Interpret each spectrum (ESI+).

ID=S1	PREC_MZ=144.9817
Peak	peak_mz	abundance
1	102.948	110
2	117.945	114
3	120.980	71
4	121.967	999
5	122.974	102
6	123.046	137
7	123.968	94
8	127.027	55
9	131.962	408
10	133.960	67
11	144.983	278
Likely inorganic or metal-containing ion. It comes off at 1.3 min.

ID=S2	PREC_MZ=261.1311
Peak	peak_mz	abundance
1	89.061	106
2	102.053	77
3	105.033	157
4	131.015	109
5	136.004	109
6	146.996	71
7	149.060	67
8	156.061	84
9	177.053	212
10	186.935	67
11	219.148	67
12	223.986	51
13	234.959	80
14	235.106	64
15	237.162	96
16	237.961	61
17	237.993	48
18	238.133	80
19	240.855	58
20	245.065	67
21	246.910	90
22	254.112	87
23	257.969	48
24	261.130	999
Ion formula C10H22NaO6+; adduct and structure open. Another ion of the same compound would help confirm this. It comes off at 1.3 min.

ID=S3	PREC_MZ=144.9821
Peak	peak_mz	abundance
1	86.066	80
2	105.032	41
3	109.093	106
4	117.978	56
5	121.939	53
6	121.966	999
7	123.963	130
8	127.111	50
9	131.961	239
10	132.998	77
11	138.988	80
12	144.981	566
Likely inorganic or metal-containing ion. It comes off at 2.3 min.

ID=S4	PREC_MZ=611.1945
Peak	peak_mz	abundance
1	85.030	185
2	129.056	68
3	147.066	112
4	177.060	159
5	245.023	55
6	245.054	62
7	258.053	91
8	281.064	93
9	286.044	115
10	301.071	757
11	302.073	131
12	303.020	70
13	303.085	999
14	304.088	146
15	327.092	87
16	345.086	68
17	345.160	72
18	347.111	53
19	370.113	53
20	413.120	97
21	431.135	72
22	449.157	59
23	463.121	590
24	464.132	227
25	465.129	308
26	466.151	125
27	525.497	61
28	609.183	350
Likely Hesperidin, COc1ccc(C2CC(=O)c3c(O)cc(OC4OC(COC5OC(C)C(O)C(O)C5O)C(O)C(O)C4O)cc3O2)cc1O or a close isomer (C28H34O15, [M+H]+). It comes off at 2.8 min.
Fragment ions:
- m/z 147.066 C6H11O4+
- m/z 281.064 C13H13O7+
- m/z 301.071 C16H13O6+
- m/z 303.020 C7H11O13+
- m/z 303.085 C16H15O6+
- m/z 327.092 C11H19O11+
- m/z 347.111 C18H19O7+
- m/z 413.120 C22H21O8+
- m/z 431.135 C22H23O9+
- m/z 449.157 C26H25O7+
- m/z 463.121 C22H23O11+
Chance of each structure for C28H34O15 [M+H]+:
- Hesperidin, COc1ccc(C2CC(=O)c3c(O)cc(OC4OC(COC5OC(C)C(O)C(O)C5O)C(O)C(O)C4O)cc3O2)cc1O 33%
- Neohesperidin, COc1ccc(C2CC(=O)c3c(O)cc(OC4OC(CO)C(O)C(O)C4OC4OC(C)C(O)C(O)C4O)cc3O2)cc1O 4%
- Clematin, COc1cc(C2CC(=O)c3c(O)cc(OC4OC(COC5OC(C)C(O)C(O)C5O)C(O)C(O)C4O)cc3O2)ccc1O 4%
- COc1ccc(C=CC(=O)c2c(O)cc(OC3OC(CO)C(O)C(O)C3OC3OC(C)C(O)C(O)C3O)cc2O)cc1O 4%
- not listed 55%

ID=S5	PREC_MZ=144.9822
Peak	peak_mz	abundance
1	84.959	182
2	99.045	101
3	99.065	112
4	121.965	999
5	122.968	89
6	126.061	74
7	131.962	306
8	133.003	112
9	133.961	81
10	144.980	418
Ion formula probably C5H2N2NaS+. This scan alone may not settle the call. Some main peaks are unassigned, so the spectrum may be mixed. It comes off at 3.4 min.

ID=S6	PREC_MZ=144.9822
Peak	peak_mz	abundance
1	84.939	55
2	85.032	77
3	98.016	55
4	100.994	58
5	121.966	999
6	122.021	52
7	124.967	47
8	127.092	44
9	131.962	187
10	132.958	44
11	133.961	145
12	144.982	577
Ion formula probably C5H2N2NaS+. This scan alone may not settle the call. Some main peaks are unassigned, so the spectrum may be mixed. It comes off at 3.9 min.

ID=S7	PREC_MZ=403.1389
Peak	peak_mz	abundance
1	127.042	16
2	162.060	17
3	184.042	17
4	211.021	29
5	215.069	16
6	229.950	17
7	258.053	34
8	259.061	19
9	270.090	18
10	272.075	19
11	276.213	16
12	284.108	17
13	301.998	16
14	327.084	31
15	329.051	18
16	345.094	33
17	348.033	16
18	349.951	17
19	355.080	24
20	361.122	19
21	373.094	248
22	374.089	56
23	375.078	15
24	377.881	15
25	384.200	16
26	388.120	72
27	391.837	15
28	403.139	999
C21H23O8+; most likely C21H22O8 as [M+H]+. No structure assigned. It comes off at 5.3 min.

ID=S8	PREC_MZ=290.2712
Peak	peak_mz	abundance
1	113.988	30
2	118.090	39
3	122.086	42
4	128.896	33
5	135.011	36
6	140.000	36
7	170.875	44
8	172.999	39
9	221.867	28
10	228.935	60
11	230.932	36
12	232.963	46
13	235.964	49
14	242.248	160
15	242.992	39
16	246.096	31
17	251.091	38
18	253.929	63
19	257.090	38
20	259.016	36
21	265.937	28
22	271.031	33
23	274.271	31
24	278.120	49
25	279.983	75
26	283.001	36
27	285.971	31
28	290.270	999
Ion formula probably C16H36NO3+. This scan alone may not settle the call. It comes off at 5.5 min.

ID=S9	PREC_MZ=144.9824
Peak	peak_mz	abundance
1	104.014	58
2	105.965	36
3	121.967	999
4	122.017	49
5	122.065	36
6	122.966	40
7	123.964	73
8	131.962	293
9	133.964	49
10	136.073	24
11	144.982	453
Likely inorganic or metal-containing ion. It comes off at 5.5 min.

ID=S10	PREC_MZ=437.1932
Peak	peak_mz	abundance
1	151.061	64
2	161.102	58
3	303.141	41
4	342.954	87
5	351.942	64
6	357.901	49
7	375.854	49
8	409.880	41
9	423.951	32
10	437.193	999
Ion formula C24H30NaO6+; adduct and structure open. Another ion of the same compound would help confirm this. It comes off at 6.2 min.

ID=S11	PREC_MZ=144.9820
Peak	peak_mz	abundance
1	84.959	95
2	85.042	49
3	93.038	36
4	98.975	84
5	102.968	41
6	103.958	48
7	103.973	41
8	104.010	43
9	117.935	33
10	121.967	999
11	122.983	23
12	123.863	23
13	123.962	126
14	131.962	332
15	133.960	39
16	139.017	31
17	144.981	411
Likely inorganic or metal-containing ion. It comes off at 6.2 min.

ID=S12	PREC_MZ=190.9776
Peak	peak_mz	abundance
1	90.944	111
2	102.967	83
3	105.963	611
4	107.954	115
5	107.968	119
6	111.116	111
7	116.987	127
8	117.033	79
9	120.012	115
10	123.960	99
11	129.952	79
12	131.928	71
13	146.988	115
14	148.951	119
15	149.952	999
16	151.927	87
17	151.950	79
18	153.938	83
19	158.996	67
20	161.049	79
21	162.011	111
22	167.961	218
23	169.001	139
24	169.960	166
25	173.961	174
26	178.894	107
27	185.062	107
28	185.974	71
Likely inorganic or metal-containing ion. This scan alone may not settle the call. It comes off at 6.5 min.

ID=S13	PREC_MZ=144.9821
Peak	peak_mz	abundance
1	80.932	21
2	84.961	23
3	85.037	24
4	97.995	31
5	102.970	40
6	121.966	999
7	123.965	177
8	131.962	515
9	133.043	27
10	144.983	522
Likely inorganic or metal-containing ion. It comes off at 7.2 min.

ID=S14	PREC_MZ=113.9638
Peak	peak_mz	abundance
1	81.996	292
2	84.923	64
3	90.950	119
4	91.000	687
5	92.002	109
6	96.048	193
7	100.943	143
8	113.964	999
Likely inorganic or metal-containing ion. This scan alone may not settle the call. It comes off at 7.4 min.

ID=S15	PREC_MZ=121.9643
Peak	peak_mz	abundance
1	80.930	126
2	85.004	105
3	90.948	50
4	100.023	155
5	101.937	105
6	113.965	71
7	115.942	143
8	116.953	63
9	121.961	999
Likely inorganic or metal-containing ion. This scan alone may not settle the call. It comes off at 7.4 min.

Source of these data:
Organism: Citrus sinensis
Acquired on: maXis 4G
Study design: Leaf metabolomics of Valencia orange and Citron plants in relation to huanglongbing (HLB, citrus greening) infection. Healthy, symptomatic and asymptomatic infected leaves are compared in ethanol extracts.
Extract: ethanol
Material: leaf
Strain: Valencia orange
Data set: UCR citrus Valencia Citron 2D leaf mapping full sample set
